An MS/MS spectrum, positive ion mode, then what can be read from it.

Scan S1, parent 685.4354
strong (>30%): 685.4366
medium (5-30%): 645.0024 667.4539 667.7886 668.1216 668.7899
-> Ion formula probably C42H63NaO4P+. Another ion of the same compound would help confirm this. RT 11.4 min.

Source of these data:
Sample origin: Homo sapiens
Mass spectrometer: maXis
This injection: clinical group: pregnant; material: vaginal swab; treatment: before probiotic supplement; method: C18 RP-UHPLC, positive, Bruker maXis Impact
Title: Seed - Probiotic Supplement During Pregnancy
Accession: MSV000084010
